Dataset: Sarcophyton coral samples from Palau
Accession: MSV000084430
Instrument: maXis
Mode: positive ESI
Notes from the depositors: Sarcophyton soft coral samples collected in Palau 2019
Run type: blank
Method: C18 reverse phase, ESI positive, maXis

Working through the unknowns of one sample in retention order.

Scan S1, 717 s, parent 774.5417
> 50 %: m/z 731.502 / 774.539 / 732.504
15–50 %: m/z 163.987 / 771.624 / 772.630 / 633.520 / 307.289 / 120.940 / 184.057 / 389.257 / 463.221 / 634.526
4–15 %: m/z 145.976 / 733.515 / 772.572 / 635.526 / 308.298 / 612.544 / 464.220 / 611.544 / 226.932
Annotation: Mass differences fit C2H8NO4P to 633.520. No confident formula. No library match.

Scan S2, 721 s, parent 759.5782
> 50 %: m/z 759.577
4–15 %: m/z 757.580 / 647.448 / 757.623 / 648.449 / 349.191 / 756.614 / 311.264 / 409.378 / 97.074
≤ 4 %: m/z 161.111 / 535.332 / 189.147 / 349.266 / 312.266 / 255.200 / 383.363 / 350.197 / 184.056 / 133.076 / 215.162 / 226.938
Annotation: By mass alone: 133.076 C8H9N2+. No confident formula. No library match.

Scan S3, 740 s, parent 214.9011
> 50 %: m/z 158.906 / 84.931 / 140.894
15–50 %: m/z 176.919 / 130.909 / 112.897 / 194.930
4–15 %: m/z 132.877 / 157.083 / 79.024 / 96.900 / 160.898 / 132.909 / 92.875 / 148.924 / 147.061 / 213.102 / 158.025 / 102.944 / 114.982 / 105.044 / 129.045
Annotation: Likely inorganic or metal-containing ion. Confidence 0.80.

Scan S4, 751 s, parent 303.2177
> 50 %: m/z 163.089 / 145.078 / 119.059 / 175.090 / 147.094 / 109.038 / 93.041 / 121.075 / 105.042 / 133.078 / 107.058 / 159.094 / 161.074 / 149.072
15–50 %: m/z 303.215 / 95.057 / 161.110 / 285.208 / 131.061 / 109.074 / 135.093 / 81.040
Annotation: By mass alone: 131.061 C8H7N2+. No confident formula. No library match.
